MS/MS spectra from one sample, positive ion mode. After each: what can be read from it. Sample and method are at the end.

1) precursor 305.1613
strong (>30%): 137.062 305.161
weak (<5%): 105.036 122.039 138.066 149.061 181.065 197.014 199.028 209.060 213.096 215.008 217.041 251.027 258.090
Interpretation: Ion formula probably C12H26NaO7+. This ion alone may not settle the call. RT 120 s.

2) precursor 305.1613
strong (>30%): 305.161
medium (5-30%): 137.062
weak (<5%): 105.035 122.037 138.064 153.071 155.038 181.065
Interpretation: [M+Na]+ of C12H26O7, probably Hexaethylene glycol, OCCOCCOCCOCCOCCOCCO. This ion alone may not settle the call. RT 126 s.

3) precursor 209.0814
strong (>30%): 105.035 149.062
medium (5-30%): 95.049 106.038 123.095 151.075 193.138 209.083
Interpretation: Assigned ions: 151.075 C9H11O2+, 105.035 C7H5O+, 95.049 C6H7O+. C11H13O4+; most likely C11H12O4 as [M+H]+. No structure assigned. RT 139 s.

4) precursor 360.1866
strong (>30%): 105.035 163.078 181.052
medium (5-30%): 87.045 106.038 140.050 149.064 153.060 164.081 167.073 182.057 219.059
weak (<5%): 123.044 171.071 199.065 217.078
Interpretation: Fragments with one fitting formula: 87.045 C4H7O2+. RT 142 s.

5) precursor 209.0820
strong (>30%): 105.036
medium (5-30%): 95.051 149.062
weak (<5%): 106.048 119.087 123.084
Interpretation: Main product ions: 105.036 C7H5O+, 95.051 C6H7O+. C11H13O4+; most likely C11H12O4 as [M+H]+. No structure assigned. RT 142 s.

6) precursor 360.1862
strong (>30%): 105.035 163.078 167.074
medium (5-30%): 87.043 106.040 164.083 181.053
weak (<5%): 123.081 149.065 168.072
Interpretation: Main product ions: 105.035 C7H5O+, 87.043 C4H7O2+. Composition C20H26NO5+; not identified further. Likely class: Benzene and substituted derivatives. RT 146 s.

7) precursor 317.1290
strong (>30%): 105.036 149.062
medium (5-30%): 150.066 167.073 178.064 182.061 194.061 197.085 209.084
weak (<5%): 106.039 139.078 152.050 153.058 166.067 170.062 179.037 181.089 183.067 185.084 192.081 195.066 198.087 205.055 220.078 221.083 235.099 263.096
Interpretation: Ion formula probably C18H19O5+. The selected precursor is its M+2 isotope peak. RT 152 s.

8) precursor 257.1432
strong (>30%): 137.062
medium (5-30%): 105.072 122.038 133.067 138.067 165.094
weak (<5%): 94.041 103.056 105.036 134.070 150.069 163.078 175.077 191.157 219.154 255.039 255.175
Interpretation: Tentative formulas, best first: C11H21N4OS+ (87% of fragment height). RT 154 s.

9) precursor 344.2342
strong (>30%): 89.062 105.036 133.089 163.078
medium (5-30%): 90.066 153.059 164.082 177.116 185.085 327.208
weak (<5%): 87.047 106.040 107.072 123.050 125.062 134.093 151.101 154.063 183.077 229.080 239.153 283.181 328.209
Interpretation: Precursor loses NH3 to 327.208. Fragments with one fitting formula: 89.062 C4H9O2+. RT 156 s.

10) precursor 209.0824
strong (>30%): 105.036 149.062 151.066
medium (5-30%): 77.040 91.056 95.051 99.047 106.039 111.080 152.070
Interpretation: Ion formula probably C11H13O4+. This ion alone may not settle the call. Much of the strong signal is not assigned to this ion. RT 160 s.

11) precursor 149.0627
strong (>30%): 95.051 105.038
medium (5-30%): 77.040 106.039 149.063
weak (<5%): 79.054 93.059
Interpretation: Tentative formulas, best first: C6H13O2S+ (81% of fragment height). Under C6H13O2S+: peaks explained: 105.038 C4H9OS+, 95.051 C6H7O+. RT 164 s.

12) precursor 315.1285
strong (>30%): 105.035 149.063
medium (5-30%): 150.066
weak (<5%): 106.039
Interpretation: Tentative formulas, best first: C16H19N4OS+ (96% of fragment height). RT 166 s.

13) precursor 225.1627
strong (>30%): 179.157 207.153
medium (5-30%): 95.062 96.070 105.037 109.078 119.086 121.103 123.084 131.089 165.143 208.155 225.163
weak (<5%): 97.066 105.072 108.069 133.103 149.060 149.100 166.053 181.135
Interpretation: Composition C12H21N2O2+; not identified further. A better scan would help confirm this. RT 167 s.

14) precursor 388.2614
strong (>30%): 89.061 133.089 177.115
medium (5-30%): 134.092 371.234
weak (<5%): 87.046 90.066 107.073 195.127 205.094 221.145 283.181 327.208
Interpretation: Precursor loses NH3 to 371.234. Fragments with one fitting formula: 89.061 C4H9O2+. RT 170 s.

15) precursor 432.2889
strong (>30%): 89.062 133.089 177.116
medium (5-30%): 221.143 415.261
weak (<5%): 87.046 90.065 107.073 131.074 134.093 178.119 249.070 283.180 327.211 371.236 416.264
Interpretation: Ion formula probably C24H38N3O4+. A better scan would help confirm this. RT 178 s.

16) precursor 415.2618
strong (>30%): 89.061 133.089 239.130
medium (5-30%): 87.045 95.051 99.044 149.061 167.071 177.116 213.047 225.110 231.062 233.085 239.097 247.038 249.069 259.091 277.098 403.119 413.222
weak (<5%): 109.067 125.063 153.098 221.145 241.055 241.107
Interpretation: Ion formula probably C24H35N2O4+. This ion alone may not settle the call. RT 180 s.

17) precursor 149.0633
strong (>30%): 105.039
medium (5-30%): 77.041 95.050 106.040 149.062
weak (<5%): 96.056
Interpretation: Tentative formulas, best first: C6H13O2S+ (90% of fragment height). RT 194 s.

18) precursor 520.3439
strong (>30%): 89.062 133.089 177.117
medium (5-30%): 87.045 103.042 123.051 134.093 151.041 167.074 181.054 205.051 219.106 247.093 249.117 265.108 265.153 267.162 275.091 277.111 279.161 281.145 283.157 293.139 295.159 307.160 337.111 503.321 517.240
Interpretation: Precursor loses NH3 to 503.321. Fragments with one fitting formula: 87.045 C4H7O2+. RT 195 s.

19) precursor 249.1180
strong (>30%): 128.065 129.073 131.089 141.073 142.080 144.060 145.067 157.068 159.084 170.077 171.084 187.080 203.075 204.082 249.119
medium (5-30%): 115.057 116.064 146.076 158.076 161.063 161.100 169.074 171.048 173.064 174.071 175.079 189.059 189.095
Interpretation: Tentative formulas, best first: C11H21O4S+ (100% of fragment height); C12H17N4S+ (87% of fragment height). Precursor loses C2H6O to 203.075, C2H4O2 to 189.095. RT 197 s.

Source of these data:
Organism or sample type: Homo sapiens
Acquired on: maXis
Preparation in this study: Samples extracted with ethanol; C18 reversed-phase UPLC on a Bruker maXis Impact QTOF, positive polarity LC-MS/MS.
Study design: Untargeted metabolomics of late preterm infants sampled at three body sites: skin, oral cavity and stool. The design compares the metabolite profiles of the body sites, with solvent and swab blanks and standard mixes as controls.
Method: C18 RP-UPLC maXis Impact positive mode
Material: oral cavity swab
Clinical group: healthy late preterm infant
